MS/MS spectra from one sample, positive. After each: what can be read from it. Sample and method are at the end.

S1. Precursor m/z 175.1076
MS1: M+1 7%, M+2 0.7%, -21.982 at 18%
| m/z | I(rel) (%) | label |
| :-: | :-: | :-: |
| 70.0659 | 7 | C4H8N+ |
| 72.0815 | 100 | C4H10N+ |
| 83.0610 | 5 | C4H7N2+ loss of C3H8O3 |
| 84.0449 | 11 | C4H6NO+ loss of C3H9NO2 |
| 111.0556 | 6 | C5H7N2O+ loss of C2H8O2 |
| 112.0759 | 12 | C6H10NO+ loss of CH5NO2 |
| 118.0864 | 61 | C5H12NO2+ loss of C2H3NO |
| 129.0658 | 6 | C5H9N2O2+ loss of C2H6O |
| 129.1022 | 56 | C6H13N2O+ loss of CH2O2 |
| 130.0500 | 11 | C5H8NO3+ loss of C2H7N |
| 130.0651 | 13 |  |
| 157.0607 | 11 |  |
| 158.0601 | 4 |  |
| 175.1064 | 4 | C7H15N2O3+ (precursor) |
ID: Likely Gly-Val, CC(C)C(NC(=O)CN)C(=O)O or a close isomer (C7H14N2O3, [M+H]+). Retention time: 4.2 min. CE 35.
Structure candidates for C7H14N2O3 [M+H]+, most likely first: Gly-Val, CC(C)C(NC(=O)CN)C(=O)O 77% | not listed 23%

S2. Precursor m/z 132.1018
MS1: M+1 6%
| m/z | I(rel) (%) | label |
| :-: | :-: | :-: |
| 86.0970 | 100 | C5H12N+ loss of CH2O2 |
| 87.1002 | 3 |  |
| 132.1019 | 8 | C6H14NO2+ (precursor) |
ID: Likely formula C6H13NO2 ([M+H]+, ion C6H14NO2+). Retention time: 5.2 min. CE 35.
Structure candidates for C6H13NO2 [M+H]+, most likely first: Leucine, CC(C)CC(N)C(=O)O 30% | Isoleucine, CCC(C)C(N)C(=O)O 8% | not listed 62%

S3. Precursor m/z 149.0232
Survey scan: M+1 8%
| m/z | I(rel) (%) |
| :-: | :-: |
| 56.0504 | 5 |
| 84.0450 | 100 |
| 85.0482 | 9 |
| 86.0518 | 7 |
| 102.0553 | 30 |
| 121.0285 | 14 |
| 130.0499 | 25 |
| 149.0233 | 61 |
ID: Tentative composition C8H5O3+. Possibly formed in the source. Some main peaks are unassigned, so the spectrum may be mixed. Retention time: 4.9 min. CE 35.

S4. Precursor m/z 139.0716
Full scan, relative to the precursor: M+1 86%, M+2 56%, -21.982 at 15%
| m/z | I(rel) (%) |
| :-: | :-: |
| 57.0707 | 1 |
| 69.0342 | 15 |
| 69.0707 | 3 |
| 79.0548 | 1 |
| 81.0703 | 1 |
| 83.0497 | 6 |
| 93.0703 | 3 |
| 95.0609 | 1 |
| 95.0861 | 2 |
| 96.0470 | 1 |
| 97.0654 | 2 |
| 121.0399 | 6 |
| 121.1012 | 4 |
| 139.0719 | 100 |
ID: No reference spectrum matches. No confident formula. Retention time: 4.6 min. CE 35.

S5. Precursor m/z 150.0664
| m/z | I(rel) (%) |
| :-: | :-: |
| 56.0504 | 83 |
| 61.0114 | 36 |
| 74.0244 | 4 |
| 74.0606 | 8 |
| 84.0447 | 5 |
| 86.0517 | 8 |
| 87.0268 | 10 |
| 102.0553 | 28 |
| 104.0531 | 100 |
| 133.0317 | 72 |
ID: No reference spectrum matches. No confident formula. The spectrum may be mixed. Retention time: 5.6 min. CE 35.

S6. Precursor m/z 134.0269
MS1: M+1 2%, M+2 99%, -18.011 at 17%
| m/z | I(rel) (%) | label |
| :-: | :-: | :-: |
| 58.9958 | 4 |  |
| 59.0500 | 4 | C3H7O+ loss of CHNOS |
| 73.0655 | 9 |  |
| 74.0608 | 15 | C3H8NO+ loss of COS |
| 87.1002 | 7 |  |
| 88.0221 | 100 | C3H6NS+ loss of CH2O2 |
| 88.0583 | 4 |  |
| 134.0269 | 19 | C4H8NO2S+ (precursor) |
ID: Likely Thiazolidine-4-carboxylic acid, O=C(O)C1CSCN1 (C4H7NO2S, [M+H]+). Retention time: 3.1 min. CE 35.
Structure candidates for C4H7NO2S [M+H]+, most likely first: Thiazolidine-4-carboxylic acid, O=C(O)C1CSCN1 72% | 3,4-dihydro-2H-1,3-thiazole-1-carboxylic acid, O=C(O)S1=CCNC1 6% | 1,3-thiazolidin-4-yl formate, O=COC1CSCN1 3% | not listed 19%

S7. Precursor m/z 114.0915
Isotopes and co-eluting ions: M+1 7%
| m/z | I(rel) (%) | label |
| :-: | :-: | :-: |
| 68.0503 | 3 | C4H6N+ loss of C2H6O |
| 69.0706 | 4 | C5H9+ loss of CH3NO |
| 79.0549 | 5 | C6H7+ loss of H2O + NH3 |
| 96.0812 | 4 | C6H10N+ loss of H2O |
| 97.0653 | 2 | C6H9O+ loss of NH3 |
| 114.0916 | 100 | C6H12NO+ (precursor) |
ID: Likely Caprolactam, OC1=NCCCCC1 (C6H11NO, [M+H]+). Retention time: 4.3 min. CE 35.
Structure candidates for C6H11NO [M+H]+, most likely first: Caprolactam, OC1=NCCCCC1 71% | not listed 29%

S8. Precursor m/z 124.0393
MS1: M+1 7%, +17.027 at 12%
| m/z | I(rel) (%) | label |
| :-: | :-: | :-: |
| 80.0501 | 4 | C5H6N+ loss of CO2 |
| 81.0705 | 1 |  |
| 95.0608 | 1 |  |
| 96.0448 | 3 | C5H6NO+ loss of CO |
| 100.0248 | 2 |  |
| 107.0611 | 1 |  |
| 118.0350 | 1 |  |
| 124.0394 | 100 | C6H6NO2+ (precursor) |
ID: Likely nicotinic acid, O=C(O)c1cccnc1 (C6H5NO2, [M+H]+). Class: Pyridines and derivatives. Retention time: 2.3 min. CE 35.
Structure candidates for C6H5NO2 [M+H]+, most likely first: nicotinic acid, O=C(O)c1cccnc1 70% | Isonicotinic acid, O=C(O)c1ccncc1 5% | not listed 25%

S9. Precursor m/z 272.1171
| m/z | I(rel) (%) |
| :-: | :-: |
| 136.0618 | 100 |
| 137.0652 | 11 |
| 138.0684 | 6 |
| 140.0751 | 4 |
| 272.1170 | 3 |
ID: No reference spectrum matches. No confident formula. Low-mass fragments fit 136.0618 C5H6N5+. Possible markers: 136.0618 (protonated adenine). Retention time: 4.3 min. CE 35.

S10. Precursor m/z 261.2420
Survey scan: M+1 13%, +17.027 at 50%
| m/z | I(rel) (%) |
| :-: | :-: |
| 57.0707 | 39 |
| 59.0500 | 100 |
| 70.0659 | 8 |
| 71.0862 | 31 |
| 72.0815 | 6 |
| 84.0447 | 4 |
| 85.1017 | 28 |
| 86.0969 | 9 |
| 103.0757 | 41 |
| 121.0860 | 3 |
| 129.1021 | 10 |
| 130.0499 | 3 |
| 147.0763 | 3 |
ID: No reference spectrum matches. No confident formula. Low-mass fragments fit 103.0757 C5H11O2+, 85.1017 C6H13+, 71.0862 C5H11+. Retention time: 4.2 min. CE 35.

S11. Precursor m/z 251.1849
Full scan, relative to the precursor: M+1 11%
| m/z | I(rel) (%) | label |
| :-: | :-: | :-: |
| 57.0343 | 6 | C3H5O+ |
| 59.0500 | 100 | C3H7O+ |
| 101.0602 | 3 |  |
| 117.0912 | 9 | C6H13O2+ |
ID: Tentatively Tetrapropylene glycol, CC(O)COC(C)COC(C)COC(C)CO or a related isomer (C12H26O5, [M+H]+). Retention time: 4.9 min. CE 35.
Structure candidates for C12H26O5 [M+H]+, most likely first: Tetrapropylene glycol, CC(O)COC(C)COC(C)COC(C)CO 32% | CC(O)COCC(C)OC(C)COCC(C)O 7% | 1-[2-[2-(2-hydroxypropoxy)propoxy]propoxy]propan-2-ol, CC(O)COCC(C)OCC(C)OCC(C)O 6% | 3-[3-[3-(3-hydroxypropoxy)propoxy]propoxy]propan-1-ol, OCCCOCCCOCCCOCCCO 4% | not listed 51%

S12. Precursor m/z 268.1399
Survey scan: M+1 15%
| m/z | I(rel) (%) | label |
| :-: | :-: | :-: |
| 86.0969 | 14 | C5H12N+ |
| 132.1018 | 10 | C6H14NO2+ |
| 136.0617 | 7 | C5H6N5+ |
| 137.0457 | 100 | C5H5N4O+ |
ID: Likely formula C11H17N5O3 ([M+H]+, ion C11H18N5O3+). Retention time: 5.2 min. CE 35.

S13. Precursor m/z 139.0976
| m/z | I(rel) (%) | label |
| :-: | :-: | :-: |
| 69.0342 | 26 |  |
| 69.0706 | 5 |  |
| 81.0453 | 70 | C4H5N2+ loss of C2H6N2 |
| 83.0497 | 10 |  |
| 91.1135 | 3 |  |
| 93.0452 | 8 | C5H5N2+ loss of CH6N2 |
| 93.0704 | 4 |  |
| 95.0608 | 11 | C5H7N2+ loss of CH4N2 |
| 97.0650 | 3 |  |
| 121.0397 | 57 |  |
| 121.1012 | 7 |  |
| 122.0714 | 69 | C6H8N3+ loss of NH3 |
| 123.0747 | 3 |  |
| 139.0977 | 100 | C6H11N4+ (precursor) |
ID: Tentative composition C6H11N4+. The call may need more than this one scan. The spectrum may be mixed. Retention time: 5.3 min. CE 35.

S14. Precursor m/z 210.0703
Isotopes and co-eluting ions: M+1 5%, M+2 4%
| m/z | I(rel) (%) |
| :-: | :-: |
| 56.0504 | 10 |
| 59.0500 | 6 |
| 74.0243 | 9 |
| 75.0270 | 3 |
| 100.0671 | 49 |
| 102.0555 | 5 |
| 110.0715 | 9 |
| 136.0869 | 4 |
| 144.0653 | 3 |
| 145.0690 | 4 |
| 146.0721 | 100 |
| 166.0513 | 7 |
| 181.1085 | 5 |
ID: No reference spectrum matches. No confident formula. Low-mass fragments fit 146.0721 C8H8N3+, 110.0715 C5H8N3+. Retention time: 4.2 min. CE 35.

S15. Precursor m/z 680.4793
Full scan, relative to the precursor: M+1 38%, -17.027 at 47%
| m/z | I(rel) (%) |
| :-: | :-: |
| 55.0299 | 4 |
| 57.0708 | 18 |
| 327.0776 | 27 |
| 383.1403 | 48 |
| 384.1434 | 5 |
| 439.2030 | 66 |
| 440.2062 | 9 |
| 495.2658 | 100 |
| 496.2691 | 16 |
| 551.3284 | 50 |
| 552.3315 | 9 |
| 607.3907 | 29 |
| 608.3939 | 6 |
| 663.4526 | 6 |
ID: Ion formula C42H67NO4P+; adduct and structure open. Retention time: 2.8 min. CE 35.

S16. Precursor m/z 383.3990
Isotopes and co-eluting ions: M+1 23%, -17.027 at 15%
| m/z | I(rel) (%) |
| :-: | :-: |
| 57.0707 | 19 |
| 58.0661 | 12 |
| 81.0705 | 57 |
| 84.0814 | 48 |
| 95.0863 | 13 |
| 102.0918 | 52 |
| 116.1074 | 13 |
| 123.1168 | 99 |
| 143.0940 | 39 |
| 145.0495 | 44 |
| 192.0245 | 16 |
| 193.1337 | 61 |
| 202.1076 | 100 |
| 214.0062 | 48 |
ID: Tentative composition C24H51N2O+. The call may need more than this one scan. Retention time: 2.9 min. CE 35.

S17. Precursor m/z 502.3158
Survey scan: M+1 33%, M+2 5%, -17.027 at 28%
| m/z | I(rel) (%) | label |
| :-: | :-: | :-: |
| 57.0707 | 9 | C4H9+ |
| 69.0706 | 6 | C5H9+ |
| 81.0705 | 7 | C6H9+ |
| 85.0653 | 15 | C5H9O+ |
| 91.0546 | 13 | C7H7+ benzyl/tropylium |
| 109.0650 | 5 | C7H9O+ |
| 111.0807 | 12 | C7H11O+ |
| 127.0754 | 9 | C7H11O2+ |
| 133.1011 | 100 | C10H13+ |
| 134.1044 | 5 |  |
| 149.0960 | 35 | C10H13O+ |
| 153.0908 | 11 | C9H13O2+ |
| 171.1015 | 16 | C9H15O3+ |
| 189.1119 | 9 | C9H17O4+ |
ID: Likely CCCc1ccc(C2OC(C(O)CO)C3OC(c4ccc(CCC)cc4)OC(CCC)C3O2)cc1 (C29H40O6, [M+NH4]+). Retention time: 2.4 min. CE 35.
Structure candidates for C29H40O6 [M+NH4]+, most likely first: CCCc1ccc(C2OC(C(O)CO)C3OC(c4ccc(CCC)cc4)OC(CCC)C3O2)cc1 81% | not listed 19%

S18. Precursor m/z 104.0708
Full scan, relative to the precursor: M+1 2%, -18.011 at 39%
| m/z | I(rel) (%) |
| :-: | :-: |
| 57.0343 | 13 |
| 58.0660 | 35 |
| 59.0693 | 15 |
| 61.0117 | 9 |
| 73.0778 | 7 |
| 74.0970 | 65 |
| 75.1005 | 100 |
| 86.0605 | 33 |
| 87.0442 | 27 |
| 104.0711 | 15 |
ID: Likely formula C4H9NO2 ([M+H]+, ion C4H10NO2+). Retention time: 2.5 min. CE 35.

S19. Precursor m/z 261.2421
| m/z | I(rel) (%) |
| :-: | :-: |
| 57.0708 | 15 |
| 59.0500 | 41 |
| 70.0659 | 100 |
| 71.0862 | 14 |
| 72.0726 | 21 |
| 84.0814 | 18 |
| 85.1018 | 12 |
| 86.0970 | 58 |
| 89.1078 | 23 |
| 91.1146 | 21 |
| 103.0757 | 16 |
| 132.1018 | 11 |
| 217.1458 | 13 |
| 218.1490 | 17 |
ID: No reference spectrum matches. No confident formula. Low-mass fragments fit 103.0757 C5H11O2+, 85.1018 C6H13+, 71.0862 C5H11+. The spectrum may be mixed. Retention time: 5.5 min. CE 35.

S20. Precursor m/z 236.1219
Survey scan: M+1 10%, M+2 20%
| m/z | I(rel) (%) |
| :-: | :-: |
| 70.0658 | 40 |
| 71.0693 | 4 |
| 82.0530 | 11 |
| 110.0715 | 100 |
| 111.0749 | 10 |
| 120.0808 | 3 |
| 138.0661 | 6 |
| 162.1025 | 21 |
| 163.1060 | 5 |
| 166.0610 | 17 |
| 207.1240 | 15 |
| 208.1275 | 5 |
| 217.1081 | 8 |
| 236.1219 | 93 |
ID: Likely Cyclo(his-pro), O=C1C(Cc2cnc[nH]2)N=C(O)C2CCCN12 (C11H14N4O2, [M+H]+). Class: Carboxylic acids and derivatives. The selected precursor is its M+1 isotope peak. Retention time: 4.1 min. CE 35.

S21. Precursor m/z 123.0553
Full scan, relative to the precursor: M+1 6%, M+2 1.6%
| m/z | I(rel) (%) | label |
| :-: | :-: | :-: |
| 80.0501 | 9 | C5H6N+ loss of HNCO |
| 96.0449 | 2 | C5H6NO+ loss of HCN |
| 123.0554 | 100 | C6H7N2O+ (precursor) |
ID: Likely Nicotinamide, NC(=O)c1cccnc1 (C6H6N2O, [M+H]+). Class: Pyridines and derivatives. Retention time: 3.4 min. CE 35.
Structure candidates for C6H6N2O [M+H]+, most likely first: Nicotinamide, NC(=O)c1cccnc1 89% | Isonicotinamide, NC(=O)c1ccncc1 8% | not listed 3%

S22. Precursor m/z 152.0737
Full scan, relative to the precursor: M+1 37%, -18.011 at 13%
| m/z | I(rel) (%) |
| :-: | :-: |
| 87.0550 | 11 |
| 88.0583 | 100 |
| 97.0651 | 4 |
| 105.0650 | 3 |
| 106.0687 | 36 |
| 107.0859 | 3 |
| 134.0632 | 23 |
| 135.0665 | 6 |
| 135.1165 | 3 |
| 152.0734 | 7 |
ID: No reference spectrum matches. No confident formula. Neutral losses: H2O to 134.0632, CH2O2 to 106.0687, CH2O2 + H2O to 88.0583. Retention time: 4.9 min. CE 35.

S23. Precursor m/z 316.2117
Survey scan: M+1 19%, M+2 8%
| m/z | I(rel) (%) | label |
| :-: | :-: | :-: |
| 62.0609 | 7 | C2H8NO+ |
| 70.0659 | 7 | C4H8N+ |
| 81.0706 | 9 | C6H9+ |
| 84.0814 | 10 | C5H10N+ |
| 85.0654 | 7 | C5H9O+ |
| 86.0970 | 19 | C5H12N+ |
| 102.0917 | 100 | C5H12NO+ |
| 115.0391 | 10 | C5H7O3+ |
| 123.1170 | 27 | C9H15+ |
| 157.1333 | 7 |  |
| 159.0651 | 20 | C7H11O4+ |
| 176.0917 | 18 | C7H14NO4+ |
| 216.1229 | 70 | C10H18NO4+ |
| 316.2117 | 78 | C16H30NO5+ (precursor) |
ID: Tentatively COC(=O)CCC(=O)OCCN1C(C)(C)CC(O)CC1(C)C (C16H29NO5, [M+H]+). Class: Fatty Acyls. Retention time: 2.2 min. CE 35.
Structure candidates for C16H29NO5 [M+H]+, most likely first: COC(=O)CCC(=O)OCCN1C(C)(C)CC(O)CC1(C)C 60% | C=C(CC(=O)OC)OOCCN1C(C)(C)CC(O)CC1(C)C 7% | COC(=O)CCC(=O)OCCN1C(C)(C)CCC(O)C1(C)C 5% | not listed 28%

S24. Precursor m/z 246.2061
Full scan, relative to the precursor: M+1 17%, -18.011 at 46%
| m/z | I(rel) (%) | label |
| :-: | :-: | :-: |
| 62.0609 | 11 | C2H8NO+ |
| 70.0658 | 4 | C4H8N+ |
| 73.0291 | 14 | C3H5O2+ |
| 85.0653 | 5 | C5H9O+ |
| 86.0970 | 68 | C5H12N+ |
| 87.1002 | 8 |  |
| 88.0762 | 7 | C4H10NO+ |
| 102.0917 | 58 | C5H12NO+ |
| 106.0866 | 16 | C4H12NO2+ |
| 123.1169 | 5 | C9H15+ |
| 129.0912 | 3 | C7H13O2+ |
| 146.1175 | 20 | C7H16NO2+ |
| 228.2322 | 5 |  |
| 246.2064 | 100 | C13H28NO3+ (precursor) |
ID: Tentative composition C13H28NO3+. Retention time: 4.0 min. CE 35.
Structure candidates for C13H27NO3 [M+H]+, most likely first: CC1(C)CC(O)CC(C)(C)N1CCOCCO (in silico) 7% | CC(C)(O)CON1C(C)(C)CC(O)CC1(C)C 4% | not listed 89%

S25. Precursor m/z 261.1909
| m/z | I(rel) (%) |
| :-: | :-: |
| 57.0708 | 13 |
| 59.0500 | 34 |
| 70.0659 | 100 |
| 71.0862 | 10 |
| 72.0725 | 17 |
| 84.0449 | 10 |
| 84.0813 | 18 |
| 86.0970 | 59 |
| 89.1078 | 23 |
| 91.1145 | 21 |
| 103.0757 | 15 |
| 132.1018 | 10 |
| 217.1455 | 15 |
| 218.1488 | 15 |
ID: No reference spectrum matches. No confident formula. Low-mass fragments fit 89.1078 C4H13N2+, 86.0970 C5H12N+, 84.0813 C5H10N+, 84.0449 C4H6NO+, 71.0862 C5H11+. Possible markers: 86.0970 (leucine or isoleucine immonium), 84.0813 (lysine or pipecolate immonium). The spectrum may be mixed. Retention time: 5.5 min. CE 35.

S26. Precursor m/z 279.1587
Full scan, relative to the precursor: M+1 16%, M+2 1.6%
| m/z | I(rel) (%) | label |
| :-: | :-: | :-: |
| 57.0707 | 6 | C4H9+ |
| 149.0233 | 100 | C8H5O3+ |
| 150.0267 | 4 |  |
ID: Tentatively Dibutyl phthalate, CCCCOC(=O)c1ccccc1C(=O)OCCCC or a related isomer (C16H22O4, [M+H]+). Retention time: 4.7 min. CE 35.
Structure candidates for C16H22O4 [M+H]+, most likely first: Dibutyl phthalate, CCCCOC(=O)c1ccccc1C(=O)OCCCC 55% | Diisobutyl phthalate, CC(C)COC(=O)c1ccccc1C(=O)OCC(C)C 11% | not listed 34%

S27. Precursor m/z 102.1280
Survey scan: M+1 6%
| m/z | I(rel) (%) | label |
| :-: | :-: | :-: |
| 58.0659 | 4 | C3H8N+ loss of C3H8 |
| 72.0814 | 2 | C4H10N+ loss of C2H6 |
| 74.0971 | 10 | C4H12N+ loss of C2H4 |
| 84.0450 | 1 |  |
| 102.1281 | 100 | C6H16N+ (precursor) |
ID: Likely Triethylamine, CCN(CC)CC (C6H15N, [M+H]+). Retention time: 5.2 min. CE 35.
Structure candidates for C6H15N [M+H]+, most likely first: Triethylamine, CCN(CC)CC 77% | not listed 23%

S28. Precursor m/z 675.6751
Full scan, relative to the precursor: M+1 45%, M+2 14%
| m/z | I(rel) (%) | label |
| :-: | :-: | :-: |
| 55.0551 | 27 | C4H7+ |
| 57.0707 | 49 | C4H9+ |
| 69.0706 | 66 | C5H9+ |
| 71.0862 | 37 | C5H11+ |
| 81.0705 | 40 | C6H9+ |
| 83.0861 | 76 | C6H11+ |
| 95.0859 | 47 | C7H11+ |
| 97.1016 | 68 | C7H13+ |
| 109.1014 | 32 | C8H13+ |
| 111.1170 | 32 | C8H15+ |
| 135.1168 | 36 | C10H15+ |
| 303.3043 | 35 |  |
| 321.3148 | 44 |  |
| 338.3412 | 100 |  |
ID: Ion formula C44H87N2O2+; adduct and structure open. Retention time: 2.4 min. CE 35.

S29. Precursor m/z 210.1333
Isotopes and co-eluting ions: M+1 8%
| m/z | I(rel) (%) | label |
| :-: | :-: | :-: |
| 57.0344 | 6 | C3H5O+ |
| 59.0500 | 11 | C3H7O+ |
| 70.0659 | 9 | C4H8N+ |
| 88.0762 | 31 | C4H10NO+ |
| 106.0866 | 100 | C4H12NO2+ |
| 118.0865 | 18 | C5H12NO2+ loss of C3H8O3 |
| 192.1230 | 4 | C8H18NO4+ loss of H2O |
| 210.1334 | 65 | C8H20NO5+ (precursor) |
ID: Likely bis-tris, OCCN(CCO)C(CO)(CO)CO (C8H19NO5, [M+H]+). Class: Organonitrogen compounds. Retention time: 4.8 min. CE 35.
Structure candidates for C8H19NO5 [M+H]+, most likely first: bis-tris, OCCN(CCO)C(CO)(CO)CO 87% | not listed 13%

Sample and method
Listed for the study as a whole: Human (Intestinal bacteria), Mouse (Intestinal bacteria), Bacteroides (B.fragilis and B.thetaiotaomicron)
Acquired on: Thermo Q-Exactive HF
Preparation in this study: Microbial cells quenched; polyamines Fmoc-derivatized and run on C18 LC-HRMS (positive); polar extracts (MTBE/water) run on ZIC-pHILIC, Q-Exactive HF, 24 h 13C-inulin incubation.
Run details: time: 24 h; material: microbial cells; treatment: 13C-labelled inulin tracer; method: HILIC-HRMS
Project: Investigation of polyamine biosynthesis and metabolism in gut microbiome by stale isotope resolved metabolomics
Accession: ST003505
